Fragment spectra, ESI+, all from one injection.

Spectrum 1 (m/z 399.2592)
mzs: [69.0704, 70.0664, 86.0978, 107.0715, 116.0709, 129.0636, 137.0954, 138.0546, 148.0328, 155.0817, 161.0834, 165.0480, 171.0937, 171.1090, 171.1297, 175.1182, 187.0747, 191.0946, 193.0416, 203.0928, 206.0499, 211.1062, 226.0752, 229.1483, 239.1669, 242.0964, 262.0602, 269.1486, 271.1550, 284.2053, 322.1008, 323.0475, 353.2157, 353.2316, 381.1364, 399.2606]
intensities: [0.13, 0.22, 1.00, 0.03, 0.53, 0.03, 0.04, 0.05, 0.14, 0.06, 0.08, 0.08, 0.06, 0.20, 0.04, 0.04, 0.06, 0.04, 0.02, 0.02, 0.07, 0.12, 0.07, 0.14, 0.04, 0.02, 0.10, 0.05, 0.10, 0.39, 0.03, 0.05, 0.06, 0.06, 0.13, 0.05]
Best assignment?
Ion formula probably C19H35N4O5+. This spectrum alone may not be enough to confirm it. RT 11.9 min.

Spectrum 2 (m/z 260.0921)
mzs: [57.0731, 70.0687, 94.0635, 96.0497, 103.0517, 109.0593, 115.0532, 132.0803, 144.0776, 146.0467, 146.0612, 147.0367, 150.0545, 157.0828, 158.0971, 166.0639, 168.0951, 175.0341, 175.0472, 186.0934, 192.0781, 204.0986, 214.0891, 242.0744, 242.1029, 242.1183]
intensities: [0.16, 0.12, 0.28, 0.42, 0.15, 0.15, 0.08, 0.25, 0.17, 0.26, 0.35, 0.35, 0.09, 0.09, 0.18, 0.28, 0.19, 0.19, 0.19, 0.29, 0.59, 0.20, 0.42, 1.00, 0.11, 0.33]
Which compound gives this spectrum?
Mass differences fit C2H2O3 to 186.0934. Fragments with one fitting formula: 158.0971 C11H12N+, 132.0803 C9H10N+. RT 12.1 min.

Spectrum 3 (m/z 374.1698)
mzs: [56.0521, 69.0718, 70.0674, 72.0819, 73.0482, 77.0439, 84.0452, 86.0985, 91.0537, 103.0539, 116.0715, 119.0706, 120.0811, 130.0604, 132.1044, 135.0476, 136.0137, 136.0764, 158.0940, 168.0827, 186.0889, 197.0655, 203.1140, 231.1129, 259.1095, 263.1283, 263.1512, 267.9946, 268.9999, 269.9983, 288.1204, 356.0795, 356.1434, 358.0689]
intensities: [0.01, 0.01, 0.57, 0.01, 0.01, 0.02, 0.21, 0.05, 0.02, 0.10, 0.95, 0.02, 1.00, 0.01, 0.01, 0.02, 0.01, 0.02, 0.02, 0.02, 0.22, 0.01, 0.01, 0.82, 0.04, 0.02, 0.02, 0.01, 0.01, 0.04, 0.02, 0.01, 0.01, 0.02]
label: [null, null, null, null, null, null, "C4H6NO+", null, null, "C8H7+", "C5H10NO2+", null, "C8H10N+", null, null, null, null, null, null, null, null, null, null, "C13H15N2O2+", "C14H15N2O3+", null, null, null, null, null, null, null, null, null]
Identity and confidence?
[M+H]+ of C19H23N3O5; a weak lead is O=C1CCC(C(=O)NC(Cc2ccccc2)C(=O)N2CCCC2C(=O)O)N1 or something close to it. (p = 0.60). RT 12.0 min.
Possible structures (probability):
  O=C1CCC(C(=O)NC(Cc2ccccc2)C(=O)N2CCCC2C(=O)O)N1 as [M+H]+: 0.60
  Glu-Phe-Pro, NC(CCC(=O)O)C(=O)NC(Cc1ccccc1)C(=O)N1CCCC1C(=O)O as [M+H-H2O]+: 0.08
  none of these: 0.32

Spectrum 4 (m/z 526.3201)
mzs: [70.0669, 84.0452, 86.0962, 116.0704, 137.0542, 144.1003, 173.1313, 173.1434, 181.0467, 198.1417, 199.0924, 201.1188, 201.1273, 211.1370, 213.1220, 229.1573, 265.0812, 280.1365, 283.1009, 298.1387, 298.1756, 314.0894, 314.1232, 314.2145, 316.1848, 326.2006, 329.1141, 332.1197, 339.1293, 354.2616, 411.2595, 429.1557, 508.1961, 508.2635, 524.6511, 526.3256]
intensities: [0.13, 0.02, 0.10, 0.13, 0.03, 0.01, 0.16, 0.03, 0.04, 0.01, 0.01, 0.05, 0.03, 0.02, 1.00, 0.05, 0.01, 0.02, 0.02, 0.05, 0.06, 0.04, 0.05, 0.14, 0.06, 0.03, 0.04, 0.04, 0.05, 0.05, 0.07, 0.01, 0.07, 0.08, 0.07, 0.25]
label: [null, null, "C5H12N+", "C5H10NO2+", null, null, null, null, null, null, null, null, null, null, "C8H15N5O2+•", null, null, null, null, "C13H20N3O5+", "C14H24N3O4+", null, "C14H20NO7+", null, null, null, null, null, "C14H19N4O6+", null, "C20H35N4O5+", null, null, null, null, "C25H44N5O7+ (precursor)"]
What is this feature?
Ion formula probably C25H44N5O7+. (p = 0.57). RT 12.0 min.
Possible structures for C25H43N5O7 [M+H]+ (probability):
  CCC(C)C(NC(=O)C(CO)NC(=O)C(N)CC(C)C)C(=O)N1CCCC1C(=O)N1CCCC1C(=O)O: 0.29
  none of these: 0.71

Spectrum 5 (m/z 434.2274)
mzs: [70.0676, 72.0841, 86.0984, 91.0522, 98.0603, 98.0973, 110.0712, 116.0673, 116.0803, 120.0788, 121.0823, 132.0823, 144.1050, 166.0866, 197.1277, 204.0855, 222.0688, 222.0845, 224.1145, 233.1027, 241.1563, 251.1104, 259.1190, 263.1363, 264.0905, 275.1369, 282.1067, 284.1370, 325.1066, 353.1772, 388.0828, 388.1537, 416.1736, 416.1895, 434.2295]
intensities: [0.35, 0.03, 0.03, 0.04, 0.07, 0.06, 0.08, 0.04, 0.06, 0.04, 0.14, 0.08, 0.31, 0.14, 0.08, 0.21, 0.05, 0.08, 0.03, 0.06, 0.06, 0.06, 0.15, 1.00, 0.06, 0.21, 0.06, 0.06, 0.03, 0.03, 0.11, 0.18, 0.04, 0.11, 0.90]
label: [null, null, null, null, "C5H8NO+", "C6H12N+", "C5H8N3+", null, null, null, null, null, null, "C9H12NO2+", "C10H17N2O2+", "C8H14NO5+", null, null, null, "C10H17O6+", "C12H21N2O3+", null, "C12H19O6+", null, null, null, "C12H16N3O5+", null, null, null, null, null, null, null, "C22H32N3O6+ (precursor)"]
What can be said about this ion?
Ion formula probably C22H32N3O6+. (p = 0.57). RT 12.1 min.
Possible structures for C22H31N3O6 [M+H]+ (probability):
  CC(O)C(=O)NC(C(=O)N1CCCC1C(=O)NC(Cc1ccccc1)C(=O)O)C(C)C (in silico): 0.08
  CC(C)C(=O)NC(C(=O)N1CCCC1C(=O)NC(Cc1ccccc1)C(=O)O)C(C)O (in silico): 0.04
  none of these: 0.88

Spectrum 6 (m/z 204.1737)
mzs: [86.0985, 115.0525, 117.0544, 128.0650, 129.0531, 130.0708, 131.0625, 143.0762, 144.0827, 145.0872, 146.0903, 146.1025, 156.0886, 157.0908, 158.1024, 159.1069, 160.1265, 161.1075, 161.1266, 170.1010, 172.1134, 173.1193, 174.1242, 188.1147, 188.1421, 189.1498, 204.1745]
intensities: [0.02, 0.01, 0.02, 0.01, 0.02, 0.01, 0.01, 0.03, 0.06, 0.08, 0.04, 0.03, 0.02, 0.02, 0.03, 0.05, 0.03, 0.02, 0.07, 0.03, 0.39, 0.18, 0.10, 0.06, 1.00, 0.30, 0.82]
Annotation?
Ion formula probably C14H22N+. This spectrum alone may not be enough to confirm it. RT 12.0 min.

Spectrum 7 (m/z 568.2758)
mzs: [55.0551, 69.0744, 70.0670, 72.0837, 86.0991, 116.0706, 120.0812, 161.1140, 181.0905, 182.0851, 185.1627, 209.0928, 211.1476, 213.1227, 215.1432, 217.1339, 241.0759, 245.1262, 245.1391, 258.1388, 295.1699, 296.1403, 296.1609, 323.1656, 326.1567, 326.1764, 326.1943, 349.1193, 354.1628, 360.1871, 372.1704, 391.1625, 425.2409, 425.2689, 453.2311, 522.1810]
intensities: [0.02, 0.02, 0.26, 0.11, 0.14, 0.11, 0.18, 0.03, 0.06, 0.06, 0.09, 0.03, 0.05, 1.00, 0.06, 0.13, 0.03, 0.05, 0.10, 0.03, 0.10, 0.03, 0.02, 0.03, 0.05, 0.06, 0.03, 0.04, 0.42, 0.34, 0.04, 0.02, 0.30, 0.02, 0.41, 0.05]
label: [null, null, null, null, null, "C5H10NO2+", "C8H10N+", null, null, null, null, null, "C16H19+", "C10H17N2O3+", "C15H19O+", "C13H17N2O+", null, null, null, null, "C20H23O2+", null, null, null, null, "C20H24NO3+", null, null, "C25H22O2+•", "C14H26N5O6+", "C23H22N3O2+", null, null, null, "C28H29N4O2+", null]
Best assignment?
Ion C29H38N5O7+, likely [M+H]+ of C29H37N5O7; structure open. A better scan would help confirm this. (p = 0.89). RT 12.0 min.
Possible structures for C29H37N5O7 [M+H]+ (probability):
  O=C1CCC(C(=O)N2CCCC2C(=O)NC(Cc2ccccc2)C(=O)N2CCCC2C(=O)N2CCCC2C(=O)O)N1 (in silico): 0.14
  none of these: 0.86

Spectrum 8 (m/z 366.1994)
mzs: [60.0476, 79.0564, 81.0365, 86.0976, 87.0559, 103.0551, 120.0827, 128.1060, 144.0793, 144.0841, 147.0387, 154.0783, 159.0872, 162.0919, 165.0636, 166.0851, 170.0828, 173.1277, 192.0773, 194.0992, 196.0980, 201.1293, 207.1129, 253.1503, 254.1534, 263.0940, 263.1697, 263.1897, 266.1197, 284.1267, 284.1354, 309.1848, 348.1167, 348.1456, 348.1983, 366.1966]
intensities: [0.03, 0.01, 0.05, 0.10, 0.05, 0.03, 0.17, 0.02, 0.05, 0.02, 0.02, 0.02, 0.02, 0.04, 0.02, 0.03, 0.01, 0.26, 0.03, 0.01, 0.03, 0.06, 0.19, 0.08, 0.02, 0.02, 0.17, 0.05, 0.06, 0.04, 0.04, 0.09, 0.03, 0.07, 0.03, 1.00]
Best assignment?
Fragments with one fitting formula: 103.0551 C8H7+, 87.0559 C3H7N2O+, 86.0976 C5H12N+. Often a marker: 86.0976 (leucine or isoleucine immonium); isomers are possible. RT 12.0 min.

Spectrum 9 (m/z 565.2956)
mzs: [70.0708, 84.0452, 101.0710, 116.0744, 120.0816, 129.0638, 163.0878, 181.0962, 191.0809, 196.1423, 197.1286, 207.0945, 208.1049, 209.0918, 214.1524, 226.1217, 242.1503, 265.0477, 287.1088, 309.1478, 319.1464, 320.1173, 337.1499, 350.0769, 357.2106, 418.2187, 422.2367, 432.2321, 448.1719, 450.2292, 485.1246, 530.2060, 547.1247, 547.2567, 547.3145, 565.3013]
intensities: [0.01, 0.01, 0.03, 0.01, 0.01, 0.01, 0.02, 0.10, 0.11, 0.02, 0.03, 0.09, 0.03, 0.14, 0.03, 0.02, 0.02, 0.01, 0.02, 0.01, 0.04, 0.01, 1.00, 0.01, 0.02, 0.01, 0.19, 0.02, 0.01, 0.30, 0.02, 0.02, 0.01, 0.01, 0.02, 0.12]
label: [null, null, null, null, null, null, null, null, "C10H11N2O2+", null, null, null, null, "C10H13N2O3+", null, null, null, null, null, null, null, null, "C15H21N4O5+", null, null, null, null, null, null, "C25H30N4O4+•", null, null, null, null, null, "C26H41N6O8+ (precursor)"]
Annotation?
Ion C26H41N6O8+, likely [M+H]+ of C26H40N6O8; structure open. (p = 0.81). RT 12.0 min.
Possible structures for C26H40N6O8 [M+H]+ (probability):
  CCC(C)C(NC(=O)C(CCC(N)=O)NC(=O)C1CCCN1C(=O)C1CCC(=O)N1)C(=O)N1CCCC1C(=O)O (in silico): 0.13
  CC(C)CC(NC(=O)C(CCC(N)=O)NC(=O)C1CCCN1C(=O)C1CCC(=O)N1)C(=O)N1CCCC1C(=O)O (in silico): 0.04
  none of these: 0.83

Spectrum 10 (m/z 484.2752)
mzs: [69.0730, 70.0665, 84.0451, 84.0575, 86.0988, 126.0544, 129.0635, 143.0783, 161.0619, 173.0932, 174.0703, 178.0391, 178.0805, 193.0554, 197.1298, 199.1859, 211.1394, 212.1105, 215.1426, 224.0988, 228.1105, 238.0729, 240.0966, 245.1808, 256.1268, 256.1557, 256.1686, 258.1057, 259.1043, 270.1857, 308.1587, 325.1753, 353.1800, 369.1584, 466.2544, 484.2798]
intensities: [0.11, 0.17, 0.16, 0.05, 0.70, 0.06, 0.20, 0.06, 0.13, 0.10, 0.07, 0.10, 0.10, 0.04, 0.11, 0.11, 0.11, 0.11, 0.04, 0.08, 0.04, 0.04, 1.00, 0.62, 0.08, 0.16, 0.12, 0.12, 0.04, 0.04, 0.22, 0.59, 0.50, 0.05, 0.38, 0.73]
label: [null, null, "C4H6NO+", null, null, "C6H8NO2+", null, null, null, "C7H13N2O3+", null, null, null, null, "C10H17N2O2+", null, "C6H19N4O4+", null, null, "C5H14N5O5+", null, null, "C10H14N3O4+", null, null, null, null, "C5H16N5O7+", "C9H15N4O5+", "C18H24NO+", null, "C16H25N2O5+", "C16H25N4O5+", null, null, "C22H38N5O7+ (precursor)"]
What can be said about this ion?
Ion formula probably C22H38N5O7+. (p = 0.57). RT 12.0 min.

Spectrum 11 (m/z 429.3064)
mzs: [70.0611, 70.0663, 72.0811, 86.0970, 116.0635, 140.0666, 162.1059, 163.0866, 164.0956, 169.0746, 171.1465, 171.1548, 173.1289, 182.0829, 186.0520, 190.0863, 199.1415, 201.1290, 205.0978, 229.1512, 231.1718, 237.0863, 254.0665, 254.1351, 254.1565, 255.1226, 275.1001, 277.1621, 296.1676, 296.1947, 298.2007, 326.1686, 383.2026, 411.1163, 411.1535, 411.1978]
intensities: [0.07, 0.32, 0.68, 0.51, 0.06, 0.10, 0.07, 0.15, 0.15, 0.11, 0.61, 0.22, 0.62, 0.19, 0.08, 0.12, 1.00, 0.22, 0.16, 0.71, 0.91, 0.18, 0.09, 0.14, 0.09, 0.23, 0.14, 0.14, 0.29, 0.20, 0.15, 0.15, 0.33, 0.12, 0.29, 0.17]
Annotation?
Fragments with one fitting formula: 86.0970 C5H12N+, 72.0811 C4H10N+, 70.0663 C4H8N+. Often a marker: 86.0970 (leucine or isoleucine immonium), 70.0663 (proline immonium); isomers are possible. RT 12.1 min.

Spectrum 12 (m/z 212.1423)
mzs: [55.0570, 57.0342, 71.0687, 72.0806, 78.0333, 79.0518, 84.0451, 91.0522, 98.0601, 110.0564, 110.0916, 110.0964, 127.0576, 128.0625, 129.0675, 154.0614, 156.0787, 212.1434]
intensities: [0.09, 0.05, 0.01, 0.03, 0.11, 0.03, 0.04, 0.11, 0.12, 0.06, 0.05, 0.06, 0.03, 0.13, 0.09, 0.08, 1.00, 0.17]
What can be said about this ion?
Fragments with one fitting formula: 110.0964 C7H12N+, 78.0333 C5H4N+. RT 12.1 min.

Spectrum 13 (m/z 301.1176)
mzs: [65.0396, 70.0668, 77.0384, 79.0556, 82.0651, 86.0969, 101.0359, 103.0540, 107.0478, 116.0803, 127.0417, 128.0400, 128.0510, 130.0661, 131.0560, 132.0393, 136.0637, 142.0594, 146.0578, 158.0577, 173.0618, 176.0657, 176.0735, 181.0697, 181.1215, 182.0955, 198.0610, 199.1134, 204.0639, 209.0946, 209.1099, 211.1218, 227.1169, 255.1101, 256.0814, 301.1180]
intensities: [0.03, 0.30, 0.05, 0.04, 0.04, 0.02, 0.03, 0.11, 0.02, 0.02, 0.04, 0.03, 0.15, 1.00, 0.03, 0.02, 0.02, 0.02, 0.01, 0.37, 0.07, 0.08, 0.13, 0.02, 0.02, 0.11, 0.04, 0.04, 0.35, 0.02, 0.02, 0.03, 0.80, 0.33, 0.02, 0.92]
label: [null, null, "C6H5+", null, null, null, null, "C8H7+", null, null, null, null, null, "C9H8N+", null, null, null, null, null, null, null, null, null, null, null, "C13H12N+", null, null, null, null, null, null, "C14H15N2O+", null, null, "C16H17N2O4+ (precursor)"]
What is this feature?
Ion C16H17N2O4+, likely [M+H]+ of C16H16N2O4; structure open. A better scan would help confirm this. (p = 0.83). RT 12.1 min.

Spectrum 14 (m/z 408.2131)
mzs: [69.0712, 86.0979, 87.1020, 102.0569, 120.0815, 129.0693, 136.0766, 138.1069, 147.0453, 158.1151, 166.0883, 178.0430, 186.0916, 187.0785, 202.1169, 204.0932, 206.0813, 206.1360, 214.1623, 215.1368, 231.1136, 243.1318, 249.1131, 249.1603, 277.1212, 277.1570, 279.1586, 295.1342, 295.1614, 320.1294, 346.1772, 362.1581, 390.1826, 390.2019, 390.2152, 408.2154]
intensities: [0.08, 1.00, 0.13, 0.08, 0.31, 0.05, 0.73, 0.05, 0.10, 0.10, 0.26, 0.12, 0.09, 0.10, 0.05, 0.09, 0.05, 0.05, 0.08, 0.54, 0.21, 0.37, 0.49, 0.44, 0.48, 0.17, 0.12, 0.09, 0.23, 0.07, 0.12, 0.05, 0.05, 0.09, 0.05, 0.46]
label: [null, null, null, null, "C8H10N+", "C10H9+", "C8H10NO+", null, null, null, null, null, "C12H12NO+", null, null, null, "C11H12NO3+", null, null, null, "C13H15N2O2+", null, "C14H17O4+", "C14H21N2O2+", null, "C18H19N3+•", "C16H23O4+", "C19H19O3+", null, null, "C18H24N3O4+", "C19H24NO6+", null, "C20H28N3O5+", null, "C20H30N3O6+ (precursor)"]
Best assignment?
Ion formula probably C20H30N3O6+. (p = 0.57). RT 12.0 min.
Possible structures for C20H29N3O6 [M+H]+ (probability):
  Ile-Glu-Phe, CCC(C)C(N)C(=O)NC(CCC(=O)O)C(=O)NC(Cc1ccccc1)C(=O)O: 0.38
  none of these: 0.62

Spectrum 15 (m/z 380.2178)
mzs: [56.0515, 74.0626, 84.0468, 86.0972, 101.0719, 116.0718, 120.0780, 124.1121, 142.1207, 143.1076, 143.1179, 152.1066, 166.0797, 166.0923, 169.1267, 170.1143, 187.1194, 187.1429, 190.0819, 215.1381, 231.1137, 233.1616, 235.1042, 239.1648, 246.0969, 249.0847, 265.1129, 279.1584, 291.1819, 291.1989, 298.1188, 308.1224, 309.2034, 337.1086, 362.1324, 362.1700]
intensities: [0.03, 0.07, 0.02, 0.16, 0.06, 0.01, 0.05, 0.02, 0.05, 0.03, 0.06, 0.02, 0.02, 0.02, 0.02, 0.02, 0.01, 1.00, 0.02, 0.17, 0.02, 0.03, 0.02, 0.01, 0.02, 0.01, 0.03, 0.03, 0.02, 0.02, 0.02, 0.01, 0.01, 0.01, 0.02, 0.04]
label: [null, null, null, "C5H12N+", "C4H9N2O+", null, null, null, null, null, "C7H15N2O+", null, null, null, null, null, null, "C9H19N2O2+", null, "C10H19N2O3+", null, null, null, null, null, null, null, null, null, null, null, null, null, null, null, null]
Which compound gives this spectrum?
[M+H]+ of C19H29N3O5; a weak lead is Thr-Ile-Phe, CCC(C)C(NC(=O)C(N)C(C)O)C(=O)NC(Cc1ccccc1)C(=O)O or something close to it. Likely class: Polypeptides. (p = 0.53). RT 12.1 min.
Possible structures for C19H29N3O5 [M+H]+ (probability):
  Thr-Ile-Phe, CCC(C)C(NC(=O)C(N)C(C)O)C(=O)NC(Cc1ccccc1)C(=O)O: 0.25
  Thr-Leu-Phe, CC(C)CC(NC(=O)C(N)C(C)O)C(=O)NC(Cc1ccccc1)C(=O)O: 0.07
  none of these: 0.68

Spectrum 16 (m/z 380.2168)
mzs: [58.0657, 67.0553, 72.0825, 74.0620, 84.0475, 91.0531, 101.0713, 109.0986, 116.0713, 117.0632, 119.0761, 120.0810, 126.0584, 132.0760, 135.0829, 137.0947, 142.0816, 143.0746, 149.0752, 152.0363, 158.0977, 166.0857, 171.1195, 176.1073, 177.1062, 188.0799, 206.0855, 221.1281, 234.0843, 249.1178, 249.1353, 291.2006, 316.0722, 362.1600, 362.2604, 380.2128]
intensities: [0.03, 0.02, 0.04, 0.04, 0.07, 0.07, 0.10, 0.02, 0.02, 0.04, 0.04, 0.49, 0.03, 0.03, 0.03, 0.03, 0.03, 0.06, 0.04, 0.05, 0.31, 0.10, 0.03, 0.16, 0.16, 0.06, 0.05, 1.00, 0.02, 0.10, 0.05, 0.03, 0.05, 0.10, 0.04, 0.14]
label: [null, null, null, null, null, null, "C4H9N2O+", null, null, null, null, "C8H10N+", null, null, null, null, null, null, null, null, "C11H12N+", "C9H12NO2+", null, "C11H14NO+", null, null, null, "C12H17N2O2+", null, null, null, null, null, null, null, null]
What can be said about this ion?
[M+H]+ of C19H29N3O5; a weak lead is Thr-Phe-Leu, CC(C)CC(NC(=O)C(Cc1ccccc1)NC(=O)C(N)C(C)O)C(=O)O or something close to it. Likely class: Polypeptides. (p = 0.50). RT 12.0 min.
Possible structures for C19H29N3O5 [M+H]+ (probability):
  Thr-Phe-Leu, CC(C)CC(NC(=O)C(Cc1ccccc1)NC(=O)C(N)C(C)O)C(=O)O: 0.22
  Thr-Phe-Ile, CCC(C)C(NC(=O)C(Cc1ccccc1)NC(=O)C(N)C(C)O)C(=O)O: 0.09
  none of these: 0.69

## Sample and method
Source given for the study: vinegar
MS platform: Agilent 5977B,  TripleTOF5600
Material: commercial vinegar
Project: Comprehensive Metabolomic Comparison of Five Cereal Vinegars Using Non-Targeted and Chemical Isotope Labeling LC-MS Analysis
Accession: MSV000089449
